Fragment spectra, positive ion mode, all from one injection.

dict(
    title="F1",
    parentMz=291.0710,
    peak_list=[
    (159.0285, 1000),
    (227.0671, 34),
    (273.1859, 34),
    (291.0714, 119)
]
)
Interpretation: Likely Inosine, O=c1nc[nH]c2c1ncn2C1OC(CO)C(O)C1O (C10H12N4O5, [M+Na]+). Class: Purine nucleosides. (p = 0.90). Retention 97 s. Collision energy 25.
Chance of each structure for C10H12N4O5 [M+Na]+: Inosine, O=c1nc[nH]c2c1ncn2C1OC(CO)C(O)C1O: 0.90; other: 0.10
Fragment ions: 159.0285: C5H4N4NaO+; 291.0714: C10H12N4NaO5+ (precursor)

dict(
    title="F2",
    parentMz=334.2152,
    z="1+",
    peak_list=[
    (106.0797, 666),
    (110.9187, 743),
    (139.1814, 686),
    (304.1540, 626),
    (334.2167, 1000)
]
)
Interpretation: Tentative composition C18H33KNO2+. This ion alone may not settle the call. Much of the strong signal is not assigned to this ion. Retention 97 s. Collision energy 25.

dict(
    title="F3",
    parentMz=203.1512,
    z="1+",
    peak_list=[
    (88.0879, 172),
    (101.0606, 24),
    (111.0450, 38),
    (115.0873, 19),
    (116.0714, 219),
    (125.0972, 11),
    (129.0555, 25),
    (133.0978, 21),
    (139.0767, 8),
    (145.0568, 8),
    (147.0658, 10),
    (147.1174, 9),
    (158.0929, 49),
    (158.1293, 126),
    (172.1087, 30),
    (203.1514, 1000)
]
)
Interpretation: [M+H]+ of C8H18N4O2; best candidate, uncertain: Symmetric dimethylarginine, CN=C(NC)NCCCC(N)C(=O)O. Class: Carboxylic acids and derivatives. (p = 0.51). Retention 99 s. Collision energy 25.
Chance of each structure for C8H18N4O2 [M+H]+: Symmetric dimethylarginine, CN=C(NC)NCCCC(N)C(=O)O: 0.51; N,N-dimethylarginine, [H]N=C(NCCCC(N)C(=O)O)N(C)C: 0.12; other: 0.37
Fragment ions: 88.0879: C3H10N3+; 101.0606: C5H9O2+; 111.0450: C6H7O2+; 115.0873: C5H11N2O+; 116.0714: C5H10NO2+; 133.0978: C5H13N2O2+; 158.0929: C6H12N3O2+; 158.1293: C7H16N3O+; 172.1087: C7H14N3O2+; 203.1514: C8H19N4O2+ (precursor)

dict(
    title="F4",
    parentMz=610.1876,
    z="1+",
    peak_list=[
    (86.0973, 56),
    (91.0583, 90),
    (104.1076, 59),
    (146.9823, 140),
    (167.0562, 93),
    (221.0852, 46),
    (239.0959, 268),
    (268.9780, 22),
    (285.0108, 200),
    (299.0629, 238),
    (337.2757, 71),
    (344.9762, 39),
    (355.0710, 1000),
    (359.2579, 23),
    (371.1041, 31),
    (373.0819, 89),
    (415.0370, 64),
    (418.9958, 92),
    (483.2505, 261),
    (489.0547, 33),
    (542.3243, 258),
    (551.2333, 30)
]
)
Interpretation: Reads as siloxane background ion. A better scan would help confirm this. (p = 0.93). Retention 99 s. Collision energy 25.

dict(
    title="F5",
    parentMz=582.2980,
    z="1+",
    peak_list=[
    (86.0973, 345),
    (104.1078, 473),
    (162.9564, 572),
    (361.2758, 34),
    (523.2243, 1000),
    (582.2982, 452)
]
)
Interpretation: Tentative composition C28H50KNO7P+. (p = 0.74). Retention 102 s. Collision energy 25.
Fragment ions: 86.0973: C5H12N+; 104.1078: C5H14NO+; 162.9564: C2H5KO4P+; 582.2982: C28H50KNO7P+ (precursor)

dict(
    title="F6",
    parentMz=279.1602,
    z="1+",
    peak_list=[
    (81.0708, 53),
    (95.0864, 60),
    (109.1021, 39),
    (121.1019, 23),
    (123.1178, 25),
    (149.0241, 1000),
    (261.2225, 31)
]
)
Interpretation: Likely formula C16H22O4 ([M+H]+, ion C16H23O4+). Class: Benzene and substituted derivatives. (p = 0.98). Retention 104 s. Collision energy 25.
Chance of each structure for C16H22O4 [M+H]+: Dibutyl phthalate, CCCCOC(=O)c1ccccc1C(=O)OCCCC: 0.30; Diisobutyl phthalate, CC(C)COC(=O)c1ccccc1C(=O)OCC(C)C: 0.07; MEHP, CCCCC(CC)COC(=O)c1ccccc1C(=O)O: 0.05; other: 0.58
Fragment ions: 81.0708: C6H9+; 95.0864: C7H11+; 149.0241: C8H5O3+

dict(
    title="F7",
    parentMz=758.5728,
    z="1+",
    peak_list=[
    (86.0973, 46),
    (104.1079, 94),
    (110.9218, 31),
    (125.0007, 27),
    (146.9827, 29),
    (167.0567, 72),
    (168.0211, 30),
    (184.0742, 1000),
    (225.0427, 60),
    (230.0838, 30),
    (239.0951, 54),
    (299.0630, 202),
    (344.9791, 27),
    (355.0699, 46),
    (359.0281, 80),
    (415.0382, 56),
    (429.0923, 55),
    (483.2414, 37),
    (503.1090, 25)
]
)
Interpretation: Likely formula C42H80NO8P ([M+H]+, ion C42H81NO8P+). Class: Glycerophospholipids. (p = 0.89). Retention 101 s. Collision energy 25.
Fragment ions: 86.0973: C5H12N+; 104.1079: C5H14NO+; 184.0742: C5H15NO4P+

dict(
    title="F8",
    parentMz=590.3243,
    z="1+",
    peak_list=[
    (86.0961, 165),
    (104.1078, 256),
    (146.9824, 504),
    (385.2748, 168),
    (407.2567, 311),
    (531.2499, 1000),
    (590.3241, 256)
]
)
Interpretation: Ion formula C30H50NNaO7P+; adduct and structure open. Class: Glycerophospholipids. (p = 0.97). Retention 99 s. Collision energy 25.
Fragment ions: 86.0961: C5H12N+; 104.1078: C5H14NO+; 146.9824: C2H5NaO4P+; 407.2567: C18H41NaO6P+; 590.3241: C30H50NNaO7P+ (precursor)

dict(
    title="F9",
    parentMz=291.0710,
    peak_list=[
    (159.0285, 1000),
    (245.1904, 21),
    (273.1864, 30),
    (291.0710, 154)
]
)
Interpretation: Likely Inosine, O=c1nc[nH]c2c1ncn2C1OC(CO)C(O)C1O (C10H12N4O5, [M+Na]+). Class: Purine nucleosides. (p = 0.90). Retention 104 s. Collision energy 25.
Chance of each structure for C10H12N4O5 [M+Na]+: Inosine, O=c1nc[nH]c2c1ncn2C1OC(CO)C(O)C1O: 0.90; other: 0.10
Fragment ions: 159.0285: C5H4N4NaO+; 291.0710: C10H12N4NaO5+ (precursor)

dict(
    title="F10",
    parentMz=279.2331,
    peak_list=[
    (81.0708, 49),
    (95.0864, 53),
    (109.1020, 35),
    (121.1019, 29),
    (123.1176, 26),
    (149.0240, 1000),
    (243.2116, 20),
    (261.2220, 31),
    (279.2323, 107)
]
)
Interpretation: Ion formula C18H31O2+; adduct and structure open. Possibly formed in the source. Much of the strong signal is not assigned to this ion. The spectrum may be mixed. Retention 103 s. Collision energy 25.

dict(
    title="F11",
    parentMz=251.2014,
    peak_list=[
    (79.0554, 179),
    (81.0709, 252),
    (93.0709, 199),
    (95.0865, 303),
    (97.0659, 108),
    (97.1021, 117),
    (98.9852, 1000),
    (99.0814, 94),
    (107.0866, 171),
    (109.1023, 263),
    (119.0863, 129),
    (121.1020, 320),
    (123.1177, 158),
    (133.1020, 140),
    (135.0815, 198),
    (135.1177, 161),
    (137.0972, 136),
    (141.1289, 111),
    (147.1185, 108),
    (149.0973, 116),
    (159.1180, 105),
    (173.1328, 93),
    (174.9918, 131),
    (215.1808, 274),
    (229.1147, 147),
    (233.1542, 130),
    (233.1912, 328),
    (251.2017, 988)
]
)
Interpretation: Ion formula C16H27O2+; adduct and structure open. (p = 1.00). Retention 97 s. Collision energy 25.
Fragment ions: 79.0554: C6H7+; 81.0709: C6H9+; 93.0709: C7H9+; 95.0865: C7H11+; 97.0659: C6H9O+; 97.1021: C7H13+; 99.0814: C6H11O+; 107.0866: C8H11+; 109.1023: C8H13+; 119.0863: C9H11+; 121.1020: C9H13+; 123.1177: C9H15+; 133.1020: C10H13+; 135.0815: C9H11O+; 135.1177: C10H15+; 137.0972: C9H13O+; 141.1289: C9H17O+; 147.1185: C11H15+; 149.0973: C10H13O+; 215.1808: C16H23+; 233.1912: C16H25O+; 251.2017: C16H27O2+ (precursor)

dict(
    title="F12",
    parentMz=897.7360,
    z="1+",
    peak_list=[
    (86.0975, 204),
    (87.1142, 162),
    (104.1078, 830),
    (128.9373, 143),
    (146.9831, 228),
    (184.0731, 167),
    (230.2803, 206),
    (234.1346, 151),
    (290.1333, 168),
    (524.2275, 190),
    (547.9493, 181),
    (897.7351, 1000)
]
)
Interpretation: Fragments with one fitting formula: 104.1078 C5H14NO+, 86.0975 C5H12N+. Possible markers: 104.1078 (choline). Retention 102 s. Collision energy 25.

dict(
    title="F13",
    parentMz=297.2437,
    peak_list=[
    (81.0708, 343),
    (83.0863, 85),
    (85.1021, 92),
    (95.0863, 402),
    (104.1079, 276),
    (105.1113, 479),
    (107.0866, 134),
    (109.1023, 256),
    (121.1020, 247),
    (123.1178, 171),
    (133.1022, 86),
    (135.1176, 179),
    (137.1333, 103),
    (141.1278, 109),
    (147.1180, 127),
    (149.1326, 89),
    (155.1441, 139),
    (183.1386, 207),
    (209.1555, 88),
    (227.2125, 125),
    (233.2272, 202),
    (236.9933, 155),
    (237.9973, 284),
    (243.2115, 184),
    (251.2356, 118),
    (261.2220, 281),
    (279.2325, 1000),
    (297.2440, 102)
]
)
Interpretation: Ion formula C18H33O3+; adduct and structure open. Retention 100 s. Collision energy 25.

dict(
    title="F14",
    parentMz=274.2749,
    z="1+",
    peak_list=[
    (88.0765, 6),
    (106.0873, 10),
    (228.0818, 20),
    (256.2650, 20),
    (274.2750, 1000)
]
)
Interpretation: [M+H]+ of C16H35NO2; a weak lead is Lauryldiethanolamine, CCCCCCCCCCCCN(CCO)CCO or something close to it. (p = 0.58). Retention 104 s. Collision energy 25.
Chance of each structure: Lauryldiethanolamine, CCCCCCCCCCCCN(CCO)CCO as [M+H]+: 0.58; Palmitic acid, CCCCCCCCCCCCCCCC(=O)O as [M+NH4]+: 0.04; other: 0.38
Fragment ions: 88.0765: C4H10NO+; 106.0873: C4H12NO2+; 256.2650: C16H34NO+; 274.2750: C16H36NO2+ (precursor)

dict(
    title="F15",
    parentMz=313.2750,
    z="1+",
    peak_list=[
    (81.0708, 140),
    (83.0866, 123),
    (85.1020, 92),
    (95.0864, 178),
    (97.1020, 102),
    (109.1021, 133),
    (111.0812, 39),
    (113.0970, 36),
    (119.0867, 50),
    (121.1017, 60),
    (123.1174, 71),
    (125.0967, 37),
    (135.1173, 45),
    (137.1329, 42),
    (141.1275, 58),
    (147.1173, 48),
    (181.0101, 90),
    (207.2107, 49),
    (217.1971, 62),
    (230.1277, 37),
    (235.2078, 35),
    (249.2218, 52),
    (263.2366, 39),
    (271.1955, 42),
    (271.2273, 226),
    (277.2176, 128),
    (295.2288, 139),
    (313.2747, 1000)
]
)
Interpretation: Ion formula C19H37O3+; adduct and structure open. (p = 0.99). Retention 103 s. Collision energy 25.
Fragment ions: 81.0708: C6H9+; 83.0866: C6H11+; 85.1020: C6H13+; 95.0864: C7H11+; 97.1020: C7H13+; 109.1021: C8H13+; 111.0812: C7H11O+; 113.0970: C7H13O+; 119.0867: C9H11+; 121.1017: C9H13+; 123.1174: C9H15+; 125.0967: C8H13O+; 135.1173: C10H15+; 137.1329: C10H17+; 147.1173: C11H15+; 217.1971: C16H25+; 235.2078: C16H27O+; 313.2747: C19H37O3+ (precursor)

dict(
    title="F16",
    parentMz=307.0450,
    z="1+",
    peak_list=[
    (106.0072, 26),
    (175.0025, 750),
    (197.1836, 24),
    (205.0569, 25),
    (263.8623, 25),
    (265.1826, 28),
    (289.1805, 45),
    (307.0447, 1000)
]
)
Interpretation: Mass differences fit C5H8O4 to 175.0025. Candidate ion formulas, none certain: C15H12FO4S+, score 0.15. Retention 98 s. Collision energy 25.

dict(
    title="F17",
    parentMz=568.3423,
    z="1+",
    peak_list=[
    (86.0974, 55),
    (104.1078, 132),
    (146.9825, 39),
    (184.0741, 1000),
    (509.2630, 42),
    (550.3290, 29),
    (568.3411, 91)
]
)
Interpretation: Likely the lipid LPC 22:6 (C30H50NO7P, [M+H]+). (p = 0.84). Retention 104 s. Collision energy 25.
Fragment ions: 86.0974: C5H12N+; 104.1078: C5H14NO+; 184.0741: C5H15NO4P+; 568.3411: C30H51NO7P+ (precursor)

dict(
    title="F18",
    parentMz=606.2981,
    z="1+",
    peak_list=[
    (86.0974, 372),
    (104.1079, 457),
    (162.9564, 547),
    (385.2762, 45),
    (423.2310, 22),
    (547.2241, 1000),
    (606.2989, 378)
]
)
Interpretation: Ion formula C30H50KNO7P+; adduct and structure open. Class: Glycerophospholipids. This ion alone may not settle the call. (p = 0.98). Retention 97 s. Collision energy 25.
Fragment ions: 86.0974: C5H12N+; 104.1079: C5H14NO+; 162.9564: C2H5KO4P+; 606.2989: C30H50KNO7P+ (precursor)

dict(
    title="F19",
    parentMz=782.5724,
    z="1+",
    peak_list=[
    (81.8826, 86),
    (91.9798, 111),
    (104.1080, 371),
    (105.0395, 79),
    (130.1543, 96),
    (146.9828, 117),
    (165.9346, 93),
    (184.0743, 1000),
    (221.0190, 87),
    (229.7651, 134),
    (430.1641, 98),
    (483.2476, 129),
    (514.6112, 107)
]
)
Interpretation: Likely the lipid PC 36:4 (C44H80NO8P, [M+H]+). (p = 0.85). Retention 102 s. Collision energy 25.
Fragment ions: 104.1080: C5H14NO+; 184.0743: C5H15NO4P+

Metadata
Source: Mus musculus
Instrument: Thermo Q Exactive Plus Orbitrap
This injection: material: liver; method: positive mode, reversed phase C18; genotype: wild type; treatment: normal diet; time: 16 weeks
Dataset: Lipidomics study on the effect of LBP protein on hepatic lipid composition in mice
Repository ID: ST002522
